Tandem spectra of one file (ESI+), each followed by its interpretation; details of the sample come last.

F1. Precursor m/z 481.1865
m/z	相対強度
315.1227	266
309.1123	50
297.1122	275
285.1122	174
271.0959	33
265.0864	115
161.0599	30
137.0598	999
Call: Tentative composition C27H29O8+. RT = 6.3 min.
Peak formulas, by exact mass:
- 137.0598 C8H9O2+
- 265.0864 C17H13O3+
- 285.1122 C17H17O4+
- 297.1122 C18H17O4+
- 309.1123 C19H17O4+
- 315.1227 C18H19O5+

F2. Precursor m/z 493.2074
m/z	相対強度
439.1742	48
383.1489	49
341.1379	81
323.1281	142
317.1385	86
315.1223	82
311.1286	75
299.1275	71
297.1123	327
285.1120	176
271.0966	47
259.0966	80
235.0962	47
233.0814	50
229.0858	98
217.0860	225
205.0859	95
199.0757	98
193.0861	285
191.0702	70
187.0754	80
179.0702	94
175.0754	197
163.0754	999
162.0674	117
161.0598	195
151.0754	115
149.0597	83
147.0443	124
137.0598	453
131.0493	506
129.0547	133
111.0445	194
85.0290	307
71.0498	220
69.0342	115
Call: Ion C25H33O10+, likely [M+H]+ of C25H32O10; structure open. RT = 6.3 min.
Peak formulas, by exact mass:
- 69.0342 C4H5O+
- 71.0498 C4H7O+
- 85.0290 C4H5O2+
- 111.0445 C6H7O2+
- 129.0547 C6H9O3+
- 131.0493 C9H7O+
- 137.0598 C8H9O2+
- 147.0443 C9H7O2+
- 149.0597 C9H9O2+
- 151.0754 C9H11O2+
- 161.0598 C10H9O2+
- 162.0674 C10H10O2+•
- 163.0754 C10H11O2+
- 175.0754 C11H11O2+
- 179.0702 C10H11O3+
- 187.0754 C12H11O2+
- 191.0702 C11H11O3+
- 193.0861 C11H13O3+
- 199.0757 C13H11O2+
- 205.0859 C12H13O3+
- 217.0860 C13H13O3+
- 229.0858 C14H13O3+
- 233.0814 C13H13O4+
- 235.0962 C13H15O4+
- 259.0966 C15H15O4+
- 271.0966 C16H15O4+
- 285.1120 C17H17O4+
- 297.1123 C18H17O4+
- 299.1275 C18H19O4+
- 311.1286 C19H19O4+
- 315.1223 C18H19O5+
- 317.1385 C18H21O5+
- 341.1379 C20H21O5+
- 383.1489 C22H23O6+
- 439.1742 C25H27O7+

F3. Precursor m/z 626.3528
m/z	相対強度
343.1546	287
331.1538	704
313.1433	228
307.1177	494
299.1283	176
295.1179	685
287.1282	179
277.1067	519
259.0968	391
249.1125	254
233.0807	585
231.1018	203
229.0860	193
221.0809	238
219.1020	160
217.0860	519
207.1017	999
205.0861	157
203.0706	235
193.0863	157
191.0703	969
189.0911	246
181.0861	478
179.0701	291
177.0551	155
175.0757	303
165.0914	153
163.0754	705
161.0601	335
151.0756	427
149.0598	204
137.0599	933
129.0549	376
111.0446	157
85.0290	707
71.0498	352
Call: Ion C32H52NO11+, likely [M+NH4]+ of C32H48O11; structure open. RT = 6.4 min.
Peak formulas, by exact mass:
- 71.0498 C4H7O+
- 85.0290 C4H5O2+
- 111.0446 C6H7O2+
- 129.0549 C6H9O3+
- 137.0599 C8H9O2+
- 149.0598 C9H9O2+
- 151.0756 C9H11O2+
- 161.0601 C10H9O2+
- 163.0754 C10H11O2+
- 165.0914 C10H13O2+
- 175.0757 C11H11O2+
- 177.0551 C10H9O3+
- 179.0701 C10H11O3+
- 181.0861 C10H13O3+
- 189.0911 C12H13O2+
- 191.0703 C11H11O3+
- 193.0863 C11H13O3+
- 203.0706 C12H11O3+
- 205.0861 C12H13O3+
- 207.1017 C12H15O3+
- 217.0860 C13H13O3+
- 219.1020 C13H15O3+
- 221.0809 C12H13O4+
- 229.0860 C14H13O3+
- 231.1018 C14H15O3+
- 233.0807 C13H13O4+
- 249.1125 C14H17O4+
- 259.0968 C15H15O4+
- 277.1067 C15H17O5+
- 287.1282 C17H19O4+
- 295.1179 C15H19O6+
- 299.1283 C18H19O4+
- 307.1177 C16H19O6+
- 313.1433 C19H21O4+
- 331.1538 C19H23O5+
- 343.1546 C20H23O5+

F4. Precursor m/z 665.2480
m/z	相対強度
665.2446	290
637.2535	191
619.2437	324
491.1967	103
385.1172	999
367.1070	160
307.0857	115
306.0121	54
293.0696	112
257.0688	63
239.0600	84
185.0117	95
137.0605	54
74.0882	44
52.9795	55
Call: Tentative composition C32H41O15+. A better scan would help confirm this. RT = 6.5 min

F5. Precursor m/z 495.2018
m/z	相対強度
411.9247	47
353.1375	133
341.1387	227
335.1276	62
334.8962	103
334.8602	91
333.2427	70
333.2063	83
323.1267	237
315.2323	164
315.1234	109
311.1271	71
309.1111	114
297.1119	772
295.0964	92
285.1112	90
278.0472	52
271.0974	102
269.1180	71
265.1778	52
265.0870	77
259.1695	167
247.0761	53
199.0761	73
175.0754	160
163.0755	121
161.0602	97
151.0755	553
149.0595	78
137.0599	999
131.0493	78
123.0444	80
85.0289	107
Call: Tentative composition C28H31O8+. RT = 6.4 min.
Peak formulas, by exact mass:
- 85.0289 C4H5O2+
- 123.0444 C7H7O2+
- 131.0493 C9H7O+
- 137.0599 C8H9O2+
- 149.0595 C9H9O2+
- 151.0755 C9H11O2+
- 161.0602 C10H9O2+
- 163.0755 C10H11O2+
- 175.0754 C11H11O2+
- 199.0761 C13H11O2+
- 247.0761 C17H11O2+
- 259.1695 C17H23O2+
- 265.0870 C17H13O3+
- 269.1180 C17H17O3+
- 271.0974 C16H15O4+
- 285.1112 C17H17O4+
- 295.0964 C18H15O4+
- 297.1119 C18H17O4+
- 309.1111 C19H17O4+
- 311.1271 C19H19O4+
- 315.1234 C18H19O5+
- 323.1267 C20H19O4+
- 335.1276 C21H19O4+
- 341.1387 C20H21O5+
- 353.1375 C21H21O5+

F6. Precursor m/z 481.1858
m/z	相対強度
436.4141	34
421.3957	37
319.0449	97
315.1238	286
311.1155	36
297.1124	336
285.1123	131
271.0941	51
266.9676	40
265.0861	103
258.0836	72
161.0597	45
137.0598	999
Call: Tentative composition C27H29O8+. RT = 6.4 min.
Peak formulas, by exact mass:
- 137.0598 C8H9O2+
- 161.0597 C10H9O2+
- 265.0861 C17H13O3+
- 285.1123 C17H17O4+
- 297.1124 C18H17O4+
- 315.1238 C18H19O5+
- 319.0449 C15H11O8+

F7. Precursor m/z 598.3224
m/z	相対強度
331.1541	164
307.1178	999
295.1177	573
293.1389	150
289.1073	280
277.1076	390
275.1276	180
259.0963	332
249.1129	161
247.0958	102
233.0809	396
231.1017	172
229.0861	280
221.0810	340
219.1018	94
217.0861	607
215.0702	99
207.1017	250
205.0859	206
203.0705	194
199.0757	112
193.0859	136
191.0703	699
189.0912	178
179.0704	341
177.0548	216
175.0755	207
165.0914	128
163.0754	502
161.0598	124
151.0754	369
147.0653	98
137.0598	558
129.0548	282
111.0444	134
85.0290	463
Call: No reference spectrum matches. Formula candidates: C30H48NO11+, score 0.70. The first would be C30H44O11 as [M+NH4]+. Assuming C30H48NO11+: fragment formulas: 331.1541 C19H23O5+, 307.1178 C16H19O6+, 295.1177 C15H19O6+, 293.1389 C16H21O5+, 289.1073 C16H17O5+, 277.1076 C15H17O5+, 275.1276 C16H19O4+, 259.0963 C15H15O4+, 249.1129 C14H17O4+, 247.0958 C14H15O4+, 233.0809 C13H13O4+, 231.1017 C14H15O3+, 229.0861 C14H13O3+, 221.0810 C12H13O4+, 219.1018 C13H15O3+, 217.0861 C13H13O3+, 215.0702 C13H11O3+, 207.1017 C12H15O3+, 205.0859 C12H13O3+, 203.0705 C12H11O3+, 199.0757 C13H11O2+, 193.0859 C11H13O3+, 191.0703 C11H11O3+, 189.0912 C12H13O2+, 179.0704 C10H11O3+, 177.0548 C10H9O3+, 175.0755 C11H11O2+, 165.0914 C10H13O2+, 163.0754 C10H11O2+, 161.0598 C10H9O2+, 151.0754 C9H11O2+, 147.0653 C6H11O4+, 137.0598 C8H9O2+, 129.0548 C6H9O3+, 111.0444 C6H7O2+, 85.0290 C4H5O2+. RT = 6.5 min

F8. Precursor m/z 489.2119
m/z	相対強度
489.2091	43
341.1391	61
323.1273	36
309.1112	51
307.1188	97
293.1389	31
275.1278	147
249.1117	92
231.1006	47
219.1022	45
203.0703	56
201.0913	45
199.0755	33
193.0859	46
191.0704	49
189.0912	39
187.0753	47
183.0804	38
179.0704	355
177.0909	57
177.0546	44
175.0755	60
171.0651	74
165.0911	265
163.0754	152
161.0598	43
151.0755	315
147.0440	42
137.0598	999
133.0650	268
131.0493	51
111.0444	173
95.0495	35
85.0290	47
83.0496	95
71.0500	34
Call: Tentative composition C26H33O9+. RT = 6.5 min.
Peak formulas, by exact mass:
- 83.0496 C5H7O+
- 85.0290 C4H5O2+
- 111.0444 C6H7O2+
- 131.0493 C9H7O+
- 133.0650 C9H9O+
- 137.0598 C8H9O2+
- 147.0440 C9H7O2+
- 151.0755 C9H11O2+
- 161.0598 C10H9O2+
- 163.0754 C10H11O2+
- 165.0911 C10H13O2+
- 171.0651 C8H11O4+
- 175.0755 C11H11O2+
- 177.0546 C10H9O3+
- 177.0909 C11H13O2+
- 179.0704 C10H11O3+
- 187.0753 C12H11O2+
- 191.0704 C11H11O3+
- 193.0859 C11H13O3+
- 201.0913 C13H13O2+
- 203.0703 C12H11O3+
- 219.1022 C13H15O3+
- 231.1006 C14H15O3+
- 249.1117 C14H17O4+
- 275.1278 C16H19O4+
- 307.1188 C16H19O6+
- 309.1112 C19H17O4+
- 341.1391 C20H21O5+
- 489.2091 precursor

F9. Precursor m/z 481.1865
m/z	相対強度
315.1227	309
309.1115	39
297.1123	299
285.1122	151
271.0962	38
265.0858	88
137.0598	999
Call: Tentative composition C27H29O8+. RT = 6.3 min.
Peak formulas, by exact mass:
- 137.0598 C8H9O2+
- 265.0858 C17H13O3+
- 285.1122 C17H17O4+
- 297.1123 C18H17O4+
- 315.1227 C18H19O5+

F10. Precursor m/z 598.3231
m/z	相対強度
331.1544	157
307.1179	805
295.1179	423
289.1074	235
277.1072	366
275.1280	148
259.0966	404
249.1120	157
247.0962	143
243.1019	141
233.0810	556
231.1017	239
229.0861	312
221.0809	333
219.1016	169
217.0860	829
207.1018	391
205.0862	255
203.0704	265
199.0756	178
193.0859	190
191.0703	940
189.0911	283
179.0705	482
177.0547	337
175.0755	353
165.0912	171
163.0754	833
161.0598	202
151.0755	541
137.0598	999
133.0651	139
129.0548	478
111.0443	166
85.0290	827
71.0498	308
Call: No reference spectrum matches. Formula candidates: C30H48NO11+, score 0.61. The first would be C30H44O11 as [M+NH4]+. Assuming C30H48NO11+: fragment formulas: 331.1544 C19H23O5+, 307.1179 C16H19O6+, 295.1179 C15H19O6+, 289.1074 C16H17O5+, 277.1072 C15H17O5+, 275.1280 C16H19O4+, 259.0966 C15H15O4+, 249.1120 C14H17O4+, 247.0962 C14H15O4+, 243.1019 C15H15O3+, 233.0810 C13H13O4+, 231.1017 C14H15O3+, 229.0861 C14H13O3+, 221.0809 C12H13O4+, 219.1016 C13H15O3+, 217.0860 C13H13O3+, 207.1018 C12H15O3+, 205.0862 C12H13O3+, 203.0704 C12H11O3+, 199.0756 C13H11O2+, 193.0859 C11H13O3+, 191.0703 C11H11O3+, 189.0911 C12H13O2+, 179.0705 C10H11O3+, 177.0547 C10H9O3+, 175.0755 C11H11O2+, 165.0912 C10H13O2+, 163.0754 C10H11O2+, 161.0598 C10H9O2+, 151.0755 C9H11O2+, 137.0598 C8H9O2+, 133.0651 C9H9O+, 129.0548 C6H9O3+, 111.0443 C6H7O2+, 85.0290 C4H5O2+, 71.0498 C4H7O+. RT = 6.4 min

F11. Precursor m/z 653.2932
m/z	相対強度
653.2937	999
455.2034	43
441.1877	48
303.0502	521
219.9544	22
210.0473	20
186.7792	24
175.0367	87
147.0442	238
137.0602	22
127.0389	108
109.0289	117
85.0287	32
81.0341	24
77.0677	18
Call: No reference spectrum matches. Formula candidates: C29H50O14P+, score 0.58; C34H46NaO11+, score 0.34. The first would be C29H49O14P as [M+H]+. Assuming C29H50O14P+: assigned ions: 455.2034 C19H36O10P+, 441.1877 C18H34O10P+, 303.0502 C15H11O7+, 175.0367 C3H12O6P+, 147.0442 C9H7O2+, 137.0602 C8H9O2+, 127.0389 C6H7O3+, 109.0289 C6H5O2+, 85.0287 C4H5O2+, 81.0341 C5H5O+. RT = 6.4 min

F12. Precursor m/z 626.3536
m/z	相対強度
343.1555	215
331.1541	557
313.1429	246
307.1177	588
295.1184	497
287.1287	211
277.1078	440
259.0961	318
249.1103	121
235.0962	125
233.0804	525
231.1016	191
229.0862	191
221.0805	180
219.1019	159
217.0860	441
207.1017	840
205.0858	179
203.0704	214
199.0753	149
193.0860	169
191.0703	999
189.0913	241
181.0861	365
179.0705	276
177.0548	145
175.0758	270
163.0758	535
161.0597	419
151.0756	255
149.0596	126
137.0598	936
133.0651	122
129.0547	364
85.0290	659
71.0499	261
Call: Ion C32H52NO11+, likely [M+NH4]+ of C32H48O11; structure open. RT = 6.5 min.
Peak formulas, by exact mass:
- 71.0499 C4H7O+
- 85.0290 C4H5O2+
- 129.0547 C6H9O3+
- 133.0651 C9H9O+
- 137.0598 C8H9O2+
- 149.0596 C9H9O2+
- 151.0756 C9H11O2+
- 161.0597 C10H9O2+
- 163.0758 C10H11O2+
- 175.0758 C11H11O2+
- 177.0548 C10H9O3+
- 179.0705 C10H11O3+
- 181.0861 C10H13O3+
- 189.0913 C12H13O2+
- 191.0703 C11H11O3+
- 193.0860 C11H13O3+
- 199.0753 C13H11O2+
- 203.0704 C12H11O3+
- 205.0858 C12H13O3+
- 207.1017 C12H15O3+
- 217.0860 C13H13O3+
- 219.1019 C13H15O3+
- 221.0805 C12H13O4+
- 229.0862 C14H13O3+
- 231.1016 C14H15O3+
- 233.0804 C13H13O4+
- 235.0962 C13H15O4+
- 259.0961 C15H15O4+
- 277.1078 C15H17O5+
- 287.1287 C17H19O4+
- 295.1184 C15H19O6+
- 307.1177 C16H19O6+
- 313.1429 C19H21O4+
- 331.1541 C19H23O5+
- 343.1555 C20H23O5+

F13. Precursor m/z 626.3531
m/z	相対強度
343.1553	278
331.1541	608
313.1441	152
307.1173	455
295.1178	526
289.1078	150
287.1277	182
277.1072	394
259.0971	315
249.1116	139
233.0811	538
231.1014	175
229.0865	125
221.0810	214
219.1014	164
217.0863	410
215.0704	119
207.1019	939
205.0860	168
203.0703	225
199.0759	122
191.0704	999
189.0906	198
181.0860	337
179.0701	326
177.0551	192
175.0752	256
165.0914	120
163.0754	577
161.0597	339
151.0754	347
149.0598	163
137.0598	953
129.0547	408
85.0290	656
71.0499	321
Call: Ion C32H52NO11+, likely [M+NH4]+ of C32H48O11; structure open. RT = 6.4 min.
Peak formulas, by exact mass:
- 71.0499 C4H7O+
- 85.0290 C4H5O2+
- 129.0547 C6H9O3+
- 137.0598 C8H9O2+
- 149.0598 C9H9O2+
- 151.0754 C9H11O2+
- 161.0597 C10H9O2+
- 163.0754 C10H11O2+
- 165.0914 C10H13O2+
- 175.0752 C11H11O2+
- 177.0551 C10H9O3+
- 179.0701 C10H11O3+
- 181.0860 C10H13O3+
- 189.0906 C12H13O2+
- 191.0704 C11H11O3+
- 199.0759 C13H11O2+
- 203.0703 C12H11O3+
- 205.0860 C12H13O3+
- 207.1019 C12H15O3+
- 215.0704 C13H11O3+
- 217.0863 C13H13O3+
- 219.1014 C13H15O3+
- 221.0810 C12H13O4+
- 229.0865 C14H13O3+
- 231.1014 C14H15O3+
- 233.0811 C13H13O4+
- 249.1116 C14H17O4+
- 259.0971 C15H15O4+
- 277.1072 C15H17O5+
- 287.1277 C17H19O4+
- 289.1078 C16H17O5+
- 295.1178 C15H19O6+
- 307.1173 C16H19O6+
- 313.1441 C19H21O4+
- 331.1541 C19H23O5+
- 343.1553 C20H23O5+

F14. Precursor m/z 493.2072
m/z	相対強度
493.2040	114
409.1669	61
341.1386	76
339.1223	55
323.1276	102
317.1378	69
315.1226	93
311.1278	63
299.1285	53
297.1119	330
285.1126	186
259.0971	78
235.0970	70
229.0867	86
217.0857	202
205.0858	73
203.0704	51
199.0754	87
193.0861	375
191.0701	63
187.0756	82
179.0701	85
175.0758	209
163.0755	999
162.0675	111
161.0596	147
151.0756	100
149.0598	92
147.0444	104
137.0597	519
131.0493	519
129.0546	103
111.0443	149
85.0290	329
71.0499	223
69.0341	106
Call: Ion C25H33O10+, likely [M+H]+ of C25H32O10; structure open. RT = 6.4 min.
Peak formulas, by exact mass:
- 69.0341 C4H5O+
- 71.0499 C4H7O+
- 85.0290 C4H5O2+
- 111.0443 C6H7O2+
- 129.0546 C6H9O3+
- 131.0493 C9H7O+
- 137.0597 C8H9O2+
- 147.0444 C9H7O2+
- 149.0598 C9H9O2+
- 151.0756 C9H11O2+
- 161.0596 C10H9O2+
- 162.0675 C10H10O2+•
- 163.0755 C10H11O2+
- 175.0758 C11H11O2+
- 179.0701 C10H11O3+
- 187.0756 C12H11O2+
- 191.0701 C11H11O3+
- 193.0861 C11H13O3+
- 199.0754 C13H11O2+
- 203.0704 C12H11O3+
- 205.0858 C12H13O3+
- 217.0857 C13H13O3+
- 229.0867 C14H13O3+
- 235.0970 C13H15O4+
- 259.0971 C15H15O4+
- 285.1126 C17H17O4+
- 297.1119 C18H17O4+
- 299.1285 C18H19O4+
- 311.1278 C19H19O4+
- 315.1226 C18H19O5+
- 317.1378 C18H21O5+
- 341.1386 C20H21O5+
- 409.1669 C24H25O6+
- 493.2040 precursor

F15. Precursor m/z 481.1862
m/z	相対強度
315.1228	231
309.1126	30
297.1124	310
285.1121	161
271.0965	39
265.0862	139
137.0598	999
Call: Tentative composition C27H29O8+. RT = 6.4 min.
Peak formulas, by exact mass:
- 137.0598 C8H9O2+
- 265.0862 C17H13O3+
- 285.1121 C17H17O4+
- 297.1124 C18H17O4+
- 315.1228 C18H19O5+

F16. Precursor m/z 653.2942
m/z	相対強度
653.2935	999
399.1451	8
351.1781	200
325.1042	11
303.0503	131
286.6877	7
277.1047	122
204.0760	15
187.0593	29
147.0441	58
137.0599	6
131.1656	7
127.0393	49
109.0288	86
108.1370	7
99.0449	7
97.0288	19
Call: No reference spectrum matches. Formula: undetermined. Fragments with one fitting formula: 127.0393 C6H7O3+, 109.0288 C6H5O2+, 97.0288 C5H5O2+. RT = 6.3 min

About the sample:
Sample origin: Pinus banksiana
Mass spectrometer: Orbitrap Fusion
Study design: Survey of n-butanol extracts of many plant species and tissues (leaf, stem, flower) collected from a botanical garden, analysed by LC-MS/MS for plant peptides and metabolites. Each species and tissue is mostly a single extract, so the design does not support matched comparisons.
Material: leaf
Setting: botanical garden, adult live plants
Title: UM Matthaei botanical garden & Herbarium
Keywords: Plant peptides
Repository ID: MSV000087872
